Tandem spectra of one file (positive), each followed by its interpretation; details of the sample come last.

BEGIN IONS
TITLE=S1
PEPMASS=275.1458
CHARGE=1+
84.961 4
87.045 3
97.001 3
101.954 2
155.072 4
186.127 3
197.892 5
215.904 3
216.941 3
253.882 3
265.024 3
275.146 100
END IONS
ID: Composition C11H24NaO6+; not identified further. This ion alone may not settle the call. RT = 1.2 min

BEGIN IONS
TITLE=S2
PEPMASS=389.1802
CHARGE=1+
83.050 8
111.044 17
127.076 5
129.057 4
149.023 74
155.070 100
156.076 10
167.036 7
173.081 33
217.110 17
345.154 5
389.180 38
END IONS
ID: [M+H]+ of C18H28O9; best candidate, uncertain: 1,4,7,14,17-pentaoxacyclotricosane-8,13,18,23-tetrone, O=C1CCCCC(=O)OCCOC(=O)CCCCC(=O)OCCOCCO1. RT = 1.3 min.
Ranked candidates for C18H28O9 [M+H]+: 65% 1,4,7,14,17-pentaoxacyclotricosane-8,13,18,23-tetrone, O=C1CCCCC(=O)OCCOC(=O)CCCCC(=O)OCCOCCO1; 35% not listed

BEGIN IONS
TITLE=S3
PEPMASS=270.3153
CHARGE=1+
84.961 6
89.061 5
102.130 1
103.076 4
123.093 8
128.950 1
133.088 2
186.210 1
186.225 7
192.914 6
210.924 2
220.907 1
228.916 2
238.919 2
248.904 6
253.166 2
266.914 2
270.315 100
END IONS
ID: Tentative composition C18H40N+. A better scan would help confirm this. RT = 1.8 min

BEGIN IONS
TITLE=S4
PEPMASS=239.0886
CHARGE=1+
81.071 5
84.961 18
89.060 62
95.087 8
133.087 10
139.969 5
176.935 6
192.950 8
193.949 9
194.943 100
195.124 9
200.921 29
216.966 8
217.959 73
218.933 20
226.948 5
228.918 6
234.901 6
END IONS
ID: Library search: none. No confident formula. Fragments with one fitting formula: 95.087 C7H11+, 89.060 C4H9O2+, 81.071 C6H9+. Commonly read as 89.060 (polyethylene glycol unit), though other structures fit. RT = 1.6 min

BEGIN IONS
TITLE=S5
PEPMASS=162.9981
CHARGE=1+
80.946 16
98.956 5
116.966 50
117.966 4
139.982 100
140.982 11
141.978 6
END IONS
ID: Reads as inorganic or metal-containing ion. RT = 1.9 min

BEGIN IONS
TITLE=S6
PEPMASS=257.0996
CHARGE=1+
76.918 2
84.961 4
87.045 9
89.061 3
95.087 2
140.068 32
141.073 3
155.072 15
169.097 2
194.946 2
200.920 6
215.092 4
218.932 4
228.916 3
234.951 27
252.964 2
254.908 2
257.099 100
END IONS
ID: Tentative composition C10H18NaO6+. This ion alone may not settle the call. RT = 1.3 min

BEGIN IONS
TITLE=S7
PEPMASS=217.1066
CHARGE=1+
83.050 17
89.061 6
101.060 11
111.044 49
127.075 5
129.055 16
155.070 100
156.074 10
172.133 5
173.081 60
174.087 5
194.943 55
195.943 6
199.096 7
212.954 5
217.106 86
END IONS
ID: [M+H]+ of C10H16O5; best candidate, uncertain: Lactone G (AA-DEG), O=C1CCCCC(=O)OCCOCCO1. A better scan would help confirm this. RT = 1.6 min.
Ranked candidates for C10H16O5 [M+H]+: 58% Lactone G (AA-DEG), O=C1CCCCC(=O)OCCOCCO1; 42% not listed

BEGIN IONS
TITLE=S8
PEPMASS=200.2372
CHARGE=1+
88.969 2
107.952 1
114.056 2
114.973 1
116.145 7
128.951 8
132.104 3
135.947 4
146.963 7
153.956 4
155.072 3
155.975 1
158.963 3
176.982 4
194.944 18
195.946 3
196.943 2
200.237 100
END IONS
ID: Reads as inorganic or metal-containing ion. RT = 1.3 min

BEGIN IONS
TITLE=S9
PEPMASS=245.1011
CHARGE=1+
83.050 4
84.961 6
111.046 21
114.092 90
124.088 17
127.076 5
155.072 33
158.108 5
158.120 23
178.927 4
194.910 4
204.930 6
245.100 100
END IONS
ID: Tentative composition C10H14N4NaO2+. A better scan would help confirm this. RT = 1.8 min

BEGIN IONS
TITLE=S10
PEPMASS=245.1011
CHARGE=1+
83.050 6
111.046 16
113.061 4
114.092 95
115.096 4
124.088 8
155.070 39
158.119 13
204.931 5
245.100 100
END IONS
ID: Tentative composition C10H14N4NaO2+. A better scan would help confirm this. RT = 1.3 min

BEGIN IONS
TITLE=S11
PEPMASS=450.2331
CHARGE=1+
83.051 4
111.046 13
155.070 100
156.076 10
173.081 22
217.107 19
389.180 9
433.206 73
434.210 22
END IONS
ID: [M+NH4]+ of C20H32O10, probably 1,4,7,14,17,20-hexaoxacyclohexacosane-8,13,21,26-tetrone, O=C1CCCCC(=O)OCCOCCOC(=O)CCCCC(=O)OCCOCCO1. Class: Carboxylic acids and derivatives. RT = 1.8 min.
Ranked candidates for C20H32O10 [M+NH4]+: 74% 1,4,7,14,17,20-hexaoxacyclohexacosane-8,13,21,26-tetrone, O=C1CCCCC(=O)OCCOCCOC(=O)CCCCC(=O)OCCOCCO1; 26% not listed

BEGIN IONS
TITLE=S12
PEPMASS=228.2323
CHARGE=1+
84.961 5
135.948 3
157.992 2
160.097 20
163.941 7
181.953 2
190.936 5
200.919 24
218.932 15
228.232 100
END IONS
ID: Reads as inorganic or metal-containing ion. RT = 1.5 min

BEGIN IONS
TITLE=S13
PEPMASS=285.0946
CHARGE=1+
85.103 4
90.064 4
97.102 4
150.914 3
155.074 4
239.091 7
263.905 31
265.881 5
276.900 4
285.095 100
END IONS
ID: Tentative composition C11H18NaO7+. This ion alone may not settle the call. RT = 1.6 min

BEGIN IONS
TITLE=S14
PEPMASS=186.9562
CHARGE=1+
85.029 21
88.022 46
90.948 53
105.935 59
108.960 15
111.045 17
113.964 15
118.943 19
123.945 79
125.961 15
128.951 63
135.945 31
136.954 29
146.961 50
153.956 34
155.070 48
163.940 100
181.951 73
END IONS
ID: Reads as inorganic or metal-containing ion. RT = 1.4 min

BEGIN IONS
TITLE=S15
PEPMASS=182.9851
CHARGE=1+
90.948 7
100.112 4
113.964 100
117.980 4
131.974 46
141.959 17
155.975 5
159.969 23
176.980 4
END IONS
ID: Reads as inorganic or metal-containing ion. RT = 1.5 min

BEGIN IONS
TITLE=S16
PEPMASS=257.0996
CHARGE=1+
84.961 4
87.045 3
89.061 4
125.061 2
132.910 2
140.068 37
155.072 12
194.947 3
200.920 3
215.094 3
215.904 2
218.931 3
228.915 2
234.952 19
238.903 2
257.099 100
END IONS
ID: Composition C10H18NaO6+; not identified further. This ion alone may not settle the call. RT = 1.7 min

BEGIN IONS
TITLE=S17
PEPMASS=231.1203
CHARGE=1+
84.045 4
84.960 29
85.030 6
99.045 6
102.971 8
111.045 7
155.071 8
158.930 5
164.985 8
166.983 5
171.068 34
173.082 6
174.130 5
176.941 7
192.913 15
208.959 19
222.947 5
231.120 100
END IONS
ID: Tentative composition C9H20NaO5+. A better scan would help confirm this. RT = 1.7 min

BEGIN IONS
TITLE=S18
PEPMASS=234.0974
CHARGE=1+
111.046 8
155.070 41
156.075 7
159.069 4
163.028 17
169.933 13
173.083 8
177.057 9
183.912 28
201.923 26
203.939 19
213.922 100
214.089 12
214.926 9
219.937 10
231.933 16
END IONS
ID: Tentative composition C9H16NO6+. A better scan would help confirm this. Much of the strong signal is not assigned to this ion. RT = 1.5 min

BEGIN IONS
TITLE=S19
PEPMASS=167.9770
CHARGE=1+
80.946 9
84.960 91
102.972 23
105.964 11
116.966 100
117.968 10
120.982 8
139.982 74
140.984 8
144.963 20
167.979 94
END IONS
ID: Reads as inorganic or metal-containing ion. RT = 1.6 min

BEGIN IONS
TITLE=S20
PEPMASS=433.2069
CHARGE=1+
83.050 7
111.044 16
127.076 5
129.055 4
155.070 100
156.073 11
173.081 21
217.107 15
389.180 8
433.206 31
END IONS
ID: [M+H]+ of C20H32O10; best candidate, uncertain: 1,4,7,14,17,20-hexaoxacyclohexacosane-8,13,21,26-tetrone, O=C1CCCCC(=O)OCCOCCOC(=O)CCCCC(=O)OCCOCCO1. RT = 1.8 min.
Ranked candidates for C20H32O10 [M+H]+: 67% 1,4,7,14,17,20-hexaoxacyclohexacosane-8,13,21,26-tetrone, O=C1CCCCC(=O)OCCOCCOC(=O)CCCCC(=O)OCCOCCO1; 33% not listed

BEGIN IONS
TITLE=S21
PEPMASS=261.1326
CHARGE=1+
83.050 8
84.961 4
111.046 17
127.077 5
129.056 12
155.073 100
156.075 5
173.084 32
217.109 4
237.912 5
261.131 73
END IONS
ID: Likely magnesium adduct ion: MgC12H19N3O2+. RT = 1.8 min

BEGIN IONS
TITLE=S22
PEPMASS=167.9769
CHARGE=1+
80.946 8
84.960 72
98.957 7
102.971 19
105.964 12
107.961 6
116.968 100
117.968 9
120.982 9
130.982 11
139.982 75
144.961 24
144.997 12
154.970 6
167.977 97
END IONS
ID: Reads as inorganic or metal-containing ion. RT = 1.2 min

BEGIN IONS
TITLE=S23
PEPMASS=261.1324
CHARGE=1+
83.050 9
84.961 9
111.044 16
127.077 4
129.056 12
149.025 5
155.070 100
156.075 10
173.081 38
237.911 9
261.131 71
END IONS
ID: Likely magnesium adduct ion: MgC12H19N3O2+. RT = 1.4 min

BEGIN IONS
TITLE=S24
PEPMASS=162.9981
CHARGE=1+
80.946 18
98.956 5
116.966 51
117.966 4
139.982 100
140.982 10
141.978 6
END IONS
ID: Reads as inorganic or metal-containing ion. RT = 1.5 min

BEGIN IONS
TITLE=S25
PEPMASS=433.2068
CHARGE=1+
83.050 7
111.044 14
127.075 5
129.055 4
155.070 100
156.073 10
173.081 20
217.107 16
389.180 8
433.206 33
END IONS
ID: [M+H]+ of C20H32O10; best candidate, uncertain: 1,4,7,14,17,20-hexaoxacyclohexacosane-8,13,21,26-tetrone, O=C1CCCCC(=O)OCCOCCOC(=O)CCCCC(=O)OCCOCCO1. Class: Carboxylic acids and derivatives. RT = 1.2 min.
Ranked candidates for C20H32O10 [M+H]+: 67% 1,4,7,14,17,20-hexaoxacyclohexacosane-8,13,21,26-tetrone, O=C1CCCCC(=O)OCCOCCOC(=O)CCCCC(=O)OCCOCCO1; 33% not listed

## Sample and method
Instrument: Q Exactive
Preparation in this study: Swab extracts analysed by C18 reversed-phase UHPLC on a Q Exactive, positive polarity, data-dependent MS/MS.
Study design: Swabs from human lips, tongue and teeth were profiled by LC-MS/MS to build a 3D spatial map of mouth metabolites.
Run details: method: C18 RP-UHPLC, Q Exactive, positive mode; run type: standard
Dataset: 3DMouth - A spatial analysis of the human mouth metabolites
Tags: Human, Swab, Mouth, Teeth
Repository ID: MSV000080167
